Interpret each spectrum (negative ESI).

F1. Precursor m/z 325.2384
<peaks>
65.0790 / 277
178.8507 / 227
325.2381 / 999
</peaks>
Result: Tentative composition C19H33O4-. A better scan would help confirm this. The spectrum may be mixed. Observed at 386 s. Collision energy 30.

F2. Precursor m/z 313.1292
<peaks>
59.0136 / 999 <C2H3O2->
87.0088 / 228 <C3H3O3->
150.1346 / 255
</peaks>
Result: Tentative composition C15H21O7-. Estimated probability 0.85. The spectrum may be mixed. Observed at 388 s. Collision energy 30.

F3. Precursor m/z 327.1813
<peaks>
59.0138 / 999 <C2H3O2->
87.0090 / 435 <C3H3O3->
110.0969 / 533
115.8706 / 466
169.9297 / 423
</peaks>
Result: Tentative composition C17H27O6-. A better scan would help confirm this. Estimated probability 0.86. The spectrum may be mixed. Observed at 387 s. Collision energy 30.

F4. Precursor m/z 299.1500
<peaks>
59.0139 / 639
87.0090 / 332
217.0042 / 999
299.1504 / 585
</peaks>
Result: Ion formula C15H23O6-; adduct and structure open. A better scan would help confirm this. The spectrum may be mixed. Observed at 386 s. Collision energy 30.

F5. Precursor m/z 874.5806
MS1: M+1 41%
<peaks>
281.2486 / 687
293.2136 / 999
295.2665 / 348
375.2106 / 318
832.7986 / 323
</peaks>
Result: Tentative composition C46H85NO12P-. A better scan would help confirm this. Observed at 388 s. Collision energy 30.

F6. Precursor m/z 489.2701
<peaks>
59.0138 / 999 <C2H3O2->
70.0218 / 353
87.0087 / 963 <C3H3O3->
112.9847 / 396
177.0560 / 397 <C10H9O3->
208.8915 / 360
255.7824 / 412
437.3811 / 433
</peaks>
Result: Tentative composition C24H41O10-. This spectrum alone may not be enough to confirm it. Estimated probability 0.59. The spectrum may be mixed. Observed at 385 s. Collision energy 30.

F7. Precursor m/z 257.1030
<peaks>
57.0346 / 911 <C3H5O->
87.0089 / 857 <C3H3O3- loss of C9H14O3>
127.0392 / 490 <C6H7O3- loss of C6H10O3>
137.0614 / 999 <C8H9O2- loss of C4H8O4>
153.0921 / 701 <C9H13O2- loss of C3H4O4>
207.1232 / 504
211.7768 / 448
</peaks>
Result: C12H17O6-; most likely C12H18O6 as [M-H]-. No structure assigned. A better scan would help confirm this. Estimated probability 0.84. The spectrum may be mixed. Observed at 386 s. Collision energy 30.

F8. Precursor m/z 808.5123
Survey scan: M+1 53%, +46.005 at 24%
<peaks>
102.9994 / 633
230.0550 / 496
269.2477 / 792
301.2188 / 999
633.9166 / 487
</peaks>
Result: Tentative composition C44H75NO10P-. A better scan would help confirm this. Observed at 389 s. Collision energy 30.

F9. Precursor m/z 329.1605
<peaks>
59.0138 / 999 <C2H3O2->
87.0458 / 189 <C4H7O2->
101.9601 / 178
143.0714 / 239 <C7H11O3- loss of C9H14O4>
329.1599 / 430 <C16H25O7- (precursor)>
</peaks>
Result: Tentative composition C16H25O7-. Estimated probability 0.75. The spectrum may be mixed. Observed at 388 s. Collision energy 30.

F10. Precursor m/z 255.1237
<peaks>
87.0085 / 810 <C3H3O3- loss of C10H16O2>
172.9804 / 613
255.1238 / 999 <C13H19O5- (precursor)>
</peaks>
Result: Ion formula C13H19O5-; adduct and structure open. A better scan would help confirm this. Estimated probability 0.96. The spectrum may be mixed. Observed at 386 s. Collision energy 30.

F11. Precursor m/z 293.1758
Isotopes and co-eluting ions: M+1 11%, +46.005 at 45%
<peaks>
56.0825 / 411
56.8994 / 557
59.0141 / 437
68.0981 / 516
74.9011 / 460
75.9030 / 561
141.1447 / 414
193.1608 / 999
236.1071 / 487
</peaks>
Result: Tentative composition C17H25O4-. Some main peaks are unassigned, so the spectrum may be mixed. Observed at 387 s. Collision energy 30.

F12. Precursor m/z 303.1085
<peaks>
59.0138 / 999 <C2H3O2->
73.0298 / 199 <C3H5O2->
87.0088 / 413 <C3H3O3->
178.2058 / 199
</peaks>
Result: Tentative composition C13H19O8-. A better scan would help confirm this. Estimated probability 0.89. The spectrum may be mixed. Observed at 385 s. Collision energy 30.

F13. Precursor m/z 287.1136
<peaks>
59.0138 / 999 <C2H3O2->
87.0084 / 76 <C3H3O3->
97.0665 / 62 <C6H9O- loss of C7H10O6>
109.0571 / 62
156.9853 / 61
203.9728 / 84
216.2064 / 70
227.9755 / 92
287.1139 / 139 <C13H19O7- (precursor)>
</peaks>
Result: Tentative composition C13H19O7-. Estimated probability 0.56. The spectrum may be mixed. Observed at 386 s. Collision energy 30.

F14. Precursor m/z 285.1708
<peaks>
57.0347 / 406 <C3H5O->
59.0138 / 999 <C2H3O2->
87.0087 / 412 <C3H3O3- loss of C12H22O2>
112.1532 / 415
121.0294 / 649 <C7H5O2- loss of C8H20O3>
129.8361 / 390
137.0734 / 381
267.1996 / 425
285.1712 / 572 <C15H25O5- (precursor)>
</peaks>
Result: Tentative composition C15H25O5-. Estimated probability 0.62. The spectrum may be mixed. Observed at 387 s. Collision energy 30.

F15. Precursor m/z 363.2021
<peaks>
54.9910 / 403
59.0139 / 999 <C2H3O2->
99.0452 / 447 <C5H7O2->
200.9302 / 425
</peaks>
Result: Tentative composition C17H31O8-. Estimated probability 0.89. The spectrum may be mixed. Observed at 388 s. Collision energy 30.

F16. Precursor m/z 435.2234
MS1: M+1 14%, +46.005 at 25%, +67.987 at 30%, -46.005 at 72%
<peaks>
59.0139 / 999 <C2H3O2->
97.0665 / 622 <C6H9O->
121.0297 / 428 <C7H5O2->
167.0480 / 427
387.3994 / 437
</peaks>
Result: Ion formula C20H35O10-; adduct and structure open. A better scan would help confirm this. Estimated probability 0.96. Observed at 387 s. Collision energy 30.

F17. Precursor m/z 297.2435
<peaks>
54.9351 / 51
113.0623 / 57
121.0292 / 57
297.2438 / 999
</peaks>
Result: Tentative composition C18H33O3-. A better scan would help confirm this. The spectrum may be mixed. Observed at 386 s. Collision energy 30.

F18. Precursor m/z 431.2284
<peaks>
52.0584 / 181
59.0139 / 999 <C2H3O2->
87.0090 / 289 <C3H3O3->
138.0938 / 171
</peaks>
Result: Tentative composition C21H35O9-. Estimated probability 0.54. The spectrum may be mixed. Observed at 388 s. Collision energy 30.

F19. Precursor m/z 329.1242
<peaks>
55.9974 / 161
59.0139 / 999 <C2H3O2->
87.0087 / 241 <C3H3O3->
119.1340 / 173
143.0719 / 337 <C7H11O3- loss of C8H10O5>
181.9421 / 193
212.7615 / 215
</peaks>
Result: Tentative composition C15H21O8-. A better scan would help confirm this. Estimated probability 0.90. The spectrum may be mixed. Observed at 385 s. Collision energy 30.

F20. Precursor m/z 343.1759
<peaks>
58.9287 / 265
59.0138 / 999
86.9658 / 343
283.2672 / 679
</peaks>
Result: Tentative composition C17H27O7-. The spectrum may be mixed. Observed at 386 s. Collision energy 30.

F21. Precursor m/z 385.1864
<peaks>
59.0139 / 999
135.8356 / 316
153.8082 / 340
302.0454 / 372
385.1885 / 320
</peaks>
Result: Ion formula C19H29O8-; adduct and structure open. A better scan would help confirm this. The spectrum may be mixed. Observed at 388 s. Collision energy 30.

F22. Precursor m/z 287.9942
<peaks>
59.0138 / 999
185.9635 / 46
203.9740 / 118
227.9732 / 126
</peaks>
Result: Neutral losses: C2H4O2 to 227.9732. Formula candidates: C10H8Cl2N3O3- 0.12; C6H11NO8PS- 0.08. Observed at 387 s. Collision energy 30.

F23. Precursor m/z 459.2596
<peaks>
59.0140 / 999 <C2H3O2->
106.8731 / 181
113.0616 / 198 <C6H9O2->
123.8866 / 196
283.2669 / 390
294.2816 / 156
</peaks>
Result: Tentative composition C23H39O9-. A better scan would help confirm this. Estimated probability 0.83. The spectrum may be mixed. Observed at 387 s. Collision energy 30.

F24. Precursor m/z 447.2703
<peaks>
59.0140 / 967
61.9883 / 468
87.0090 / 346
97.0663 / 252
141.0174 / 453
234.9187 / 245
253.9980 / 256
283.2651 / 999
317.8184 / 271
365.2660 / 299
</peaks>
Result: No annotation. The spectrum may be mixed. Observed at 385 s. Collision energy 30.

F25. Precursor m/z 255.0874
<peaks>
50.9814 / 860
173.0456 / 999 <C7H9O5- loss of C5H6O>
</peaks>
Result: Ion formula C12H15O6-; adduct and structure open. A better scan would help confirm this. Estimated probability 0.92. The spectrum may be mixed. Observed at 388 s. Collision energy 30.

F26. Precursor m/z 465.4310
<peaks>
59.0139 / 292 <C2H3O2->
87.0087 / 72 <C3H3O3->
405.2856 / 136
465.4324 / 999 <C30H57O3- (precursor)>
</peaks>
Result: Tentative composition C30H57O3-. A better scan would help confirm this. Estimated probability 0.73. The spectrum may be mixed. Observed at 388 s. Collision energy 30.

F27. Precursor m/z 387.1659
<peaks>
59.0138 / 999 <C2H3O2->
133.0974 / 135
141.0169 / 216
143.0900 / 140
176.9819 / 128
</peaks>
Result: Tentative composition C18H27O9-. Estimated probability 0.76. The spectrum may be mixed. Observed at 385 s. Collision energy 30.

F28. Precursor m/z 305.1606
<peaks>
52.0773 / 154
59.0139 / 999 <C2H3O2->
60.9078 / 150
113.0606 / 240 <C6H9O2- loss of C8H16O5>
141.0175 / 574
218.9650 / 144
</peaks>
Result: Tentative composition C14H25O7-. A better scan would help confirm this. Estimated probability 0.89. The spectrum may be mixed. Observed at 387 s. Collision energy 30.

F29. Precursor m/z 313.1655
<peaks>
54.0543 / 186
59.0137 / 999 <C2H3O2->
68.0921 / 205
91.0221 / 334
96.8602 / 180
313.1658 / 381 <C16H25O6- (precursor)>
</peaks>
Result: Tentative composition C16H25O6-. Estimated probability 0.64. The spectrum may be mixed. Observed at 385 s. Collision energy 30.

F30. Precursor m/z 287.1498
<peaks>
59.0138 / 999 <C2H3O2->
62.0624 / 47
99.0449 / 63 <C5H7O2- loss of C9H16O4>
203.9730 / 65
227.9733 / 134
238.7826 / 43
287.1507 / 80 <C14H23O6- (precursor)>
</peaks>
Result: Tentative composition C14H23O6-. Estimated probability 0.57. The spectrum may be mixed. Observed at 388 s. Collision energy 30.

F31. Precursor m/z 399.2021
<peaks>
55.9597 / 270
59.0138 / 999 <C2H3O2->
76.0683 / 310
251.9070 / 272
</peaks>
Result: Tentative composition C20H31O8-. Estimated probability 0.72. The spectrum may be mixed. Observed at 388 s. Collision energy 30.

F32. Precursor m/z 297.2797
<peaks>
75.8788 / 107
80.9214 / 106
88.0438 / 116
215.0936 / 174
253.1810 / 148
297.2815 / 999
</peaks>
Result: Tentative composition C19H37O2-. The spectrum may be mixed. Observed at 388 s. Collision energy 30.

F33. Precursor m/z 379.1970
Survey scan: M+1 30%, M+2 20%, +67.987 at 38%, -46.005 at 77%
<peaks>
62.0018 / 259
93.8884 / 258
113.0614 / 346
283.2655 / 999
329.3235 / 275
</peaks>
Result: Tentative composition C17H31O9-. A better scan would help confirm this. Some main peaks are unassigned, so the spectrum may be mixed. Observed at 385 s. Collision energy 30.

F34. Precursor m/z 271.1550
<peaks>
57.0345 / 721 <C3H5O->
59.0140 / 626 <C2H3O2->
87.0087 / 518 <C3H3O3- loss of C11H20O2>
271.1563 / 999 <C14H23O5- (precursor)>
</peaks>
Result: Tentative composition C14H23O5-. Estimated probability 0.62. The spectrum may be mixed. Observed at 388 s. Collision energy 30.

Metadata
Sample origin: Caenorhabditis elegans
Mass spectrometer: Thermo Orbitrap ID-X Tribrid
Study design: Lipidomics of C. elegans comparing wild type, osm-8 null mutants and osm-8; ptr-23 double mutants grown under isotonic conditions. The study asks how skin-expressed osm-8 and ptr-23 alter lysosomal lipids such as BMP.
Material: whole worms (day 1 adults)
Time: day 1 adult
Method: negative mode lipidomics, C18
Medium: NGM plates with OP50, 51 mM NaCl
Genotype: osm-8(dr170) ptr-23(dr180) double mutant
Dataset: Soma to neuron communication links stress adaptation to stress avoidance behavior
